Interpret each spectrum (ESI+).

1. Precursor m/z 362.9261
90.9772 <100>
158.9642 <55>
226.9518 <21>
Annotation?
Reads as inorganic or metal-containing ion. Eluted at 9.1 min.

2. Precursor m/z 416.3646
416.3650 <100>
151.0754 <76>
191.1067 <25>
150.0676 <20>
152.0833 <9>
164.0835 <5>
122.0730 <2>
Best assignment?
Tentative formulas, best first: C24H51NO2P+, score 0.10. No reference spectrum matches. Eluted at 9.1 min.

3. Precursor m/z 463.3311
251.0815 <100> = C15H11N2O2+
463.3316 <94> = C30H43N2O2+ (precursor)
351.2068 <46> = C22H27N2O2+
350.1989 <33> = C22H26N2O2+•
239.0815 <21> = C14H11N2O2+
364.2099 <11>
252.0888 <6>
363.2061 <4>
What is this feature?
Tentatively 1,4-bis(octylamino)anthracene-9,10-dione, CCCCCCCCNc1ccc(NCCCCCCCC)c2c1C(=O)c1ccccc1C2=O or a related isomer (C30H42N2O2, [M+H]+). Eluted at 9.1 min.
Chance of each structure for C30H42N2O2 [M+H]+: 1,4-bis(octylamino)anthracene-9,10-dione, CCCCCCCCNc1ccc(NCCCCCCCC)c2c1C(=O)c1ccccc1C2=O, p=26%; 1,4-bis(2-ethylhexylamino)anthracene-9,10-dione, CCCCC(CC)CNc1ccc(NCC(CC)CCCC)c2c1C(=O)c1ccccc1C2=O, p=26%; something else, p=48%

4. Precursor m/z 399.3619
399.3623 <100> = C28H47O+ (precursor)
109.0652 <80> = C7H9O+
97.0653 <69> = C6H9O+
381.3522 <9> = C28H45+ loss of H2O
83.0496 <8> = C5H7O+
81.0705 <7> = C6H9+
123.0810 <6> = C8H11O+
95.0860 <6> = C7H11+
109.1018 <5> = C8H13+
241.1931 <3>
133.1014 <3> = C10H13+
163.1117 <3> = C11H15O+
121.1015 <3>
255.2118 <3>
79.0550 <3>
123.1170 <3>
159.1169 <3>
83.0861 <3>
107.0860 <2>
97.1019 <2>
Which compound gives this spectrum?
[M+H]+ of C28H46O; best candidate, uncertain: campest-4-en-3-one, CC(C)C(C)CCC(C)C1CCC2C3CCC4=CC(=O)CCC4(C)C3CCC12C. Eluted at 9.3 min.
Chance of each structure for C28H46O [M+H]+: campest-4-en-3-one, CC(C)C(C)CCC(C)C1CCC2C3CCC4=CC(=O)CCC4(C)C3CCC12C, p=69%; CCC(C)CCCC(C)C1CCC2C3CCC4=CC(=O)CCC4(C)C3CCC12C, p=3%; something else, p=28%

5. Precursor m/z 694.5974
95.0861 <100> = C7H11+
81.0705 <75> = C6H9+
403.3575 <70> = C27H47O2+
109.1015 <58> = C8H13+
195.1382 <53> = C12H19O2+
385.3469 <42>
135.1170 <40> = C10H15+
121.1015 <36>
149.1327 <36> = C11H17+
123.1171 <32> = C9H15+
97.1017 <30> = C7H13+
227.1643 <28> = C13H23O3+
443.3891 <24>
423.3832 <23> = C27H51O3+
83.0861 <23> = C6H11+
331.3350 <21>
133.1013 <20> = C10H13+
159.1173 <18> = C12H15+
107.0860 <18> = C8H11+
93.0704 <18> = C7H9+
177.1273 <18> = C12H17O+
147.1165 <17> = C11H15+
Which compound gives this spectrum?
Tentative composition C42H80NO6+. Eluted at 9.3 min.

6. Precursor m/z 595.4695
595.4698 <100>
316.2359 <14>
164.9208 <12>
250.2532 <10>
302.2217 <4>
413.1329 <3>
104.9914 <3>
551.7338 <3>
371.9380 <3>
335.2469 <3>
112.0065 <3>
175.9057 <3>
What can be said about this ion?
Ion formula C37H64NaO4+; adduct and structure open. This ion alone may not settle the call. Eluted at 9.3 min.

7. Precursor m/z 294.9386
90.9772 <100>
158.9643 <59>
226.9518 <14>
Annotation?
Reads as inorganic or metal-containing ion. Eluted at 9.3 min.

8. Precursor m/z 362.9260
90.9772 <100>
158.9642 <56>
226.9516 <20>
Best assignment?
Reads as inorganic or metal-containing ion. Eluted at 9.7 min.

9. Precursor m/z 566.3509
165.0911 <100> = C10H13O2+
126.0222 <25> = C2H8NO3S+
205.1225 <25> = C13H17O2+
226.9515 <13>
441.3369 <12> = C29H45O3+
203.1067 <11> = C13H15O2+
149.0962 <7> = C10H13O+
158.9641 <7>
413.3435 <7>
90.9773 <7>
81.0705 <6> = C6H9+
95.0860 <6> = C7H11+
199.1119 <6> = C14H15O+
566.3521 <5> = C31H52NO6S+ (precursor)
109.1015 <5> = C8H13+
177.0912 <4> = C11H13O2+
191.1065 <4> = C12H15O2+
175.1122 <3>
201.1274 <3>
What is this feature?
Tentative composition C31H52NO6S+. Eluted at 9.8 min.

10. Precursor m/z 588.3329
148.0039 <100>
588.3336 <42> = C31H51NNaO6S+ (precursor)
463.3182 <10> = C29H44NaO3+
462.3342 <9> = C29H45NNaO2+
Which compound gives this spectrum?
Tentative composition C31H51NNaO6S+. Eluted at 9.9 min.

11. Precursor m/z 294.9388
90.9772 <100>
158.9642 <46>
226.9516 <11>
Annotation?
Reads as inorganic or metal-containing ion. Eluted at 10.0 min.

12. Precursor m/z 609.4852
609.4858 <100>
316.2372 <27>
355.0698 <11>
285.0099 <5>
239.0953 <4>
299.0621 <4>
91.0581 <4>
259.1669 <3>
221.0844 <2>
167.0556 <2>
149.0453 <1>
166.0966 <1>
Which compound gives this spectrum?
Reads as siloxane background ion. Eluted at 10.1 min.

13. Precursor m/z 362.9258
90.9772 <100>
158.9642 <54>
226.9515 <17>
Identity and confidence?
Likely salt cluster ion: C5H5O10Na6+. Eluted at 10.1 min.

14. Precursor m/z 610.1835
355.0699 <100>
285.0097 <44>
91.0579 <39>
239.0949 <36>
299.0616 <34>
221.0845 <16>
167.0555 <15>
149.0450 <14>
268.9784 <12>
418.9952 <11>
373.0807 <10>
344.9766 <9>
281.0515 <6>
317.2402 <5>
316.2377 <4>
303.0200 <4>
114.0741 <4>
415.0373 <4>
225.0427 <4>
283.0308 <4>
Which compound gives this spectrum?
Reads as siloxane background ion. Eluted at 10.1 min.

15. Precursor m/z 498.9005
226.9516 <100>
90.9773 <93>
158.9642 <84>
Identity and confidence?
Likely salt cluster ion: C7H3O10F6Na6+. Eluted at 10.2 min.

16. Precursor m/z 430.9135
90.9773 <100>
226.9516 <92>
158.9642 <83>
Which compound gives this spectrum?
Likely salt cluster ion: C6H6O12Na7+. Eluted at 10.2 min.

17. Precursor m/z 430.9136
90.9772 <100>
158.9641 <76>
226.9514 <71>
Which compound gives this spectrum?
Likely salt cluster ion: C6H6O12Na7+. Eluted at 10.4 min.

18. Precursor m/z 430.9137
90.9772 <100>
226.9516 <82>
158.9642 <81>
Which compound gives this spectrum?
Likely salt cluster ion: C6H6O12Na7+. Eluted at 11.0 min.

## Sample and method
Organism or sample type: Mus musculus
Acquired on: Q Exactive
Run details: treatment: normal diet (control); extract: methanol-water (4:1); method: C18 reverse phase, ESI positive, Q Exactive, microflow; health: healthy; material: feces; time: day 82; diet phase: returned to normal diet
Project: 09182020 Mouse diet study microflow
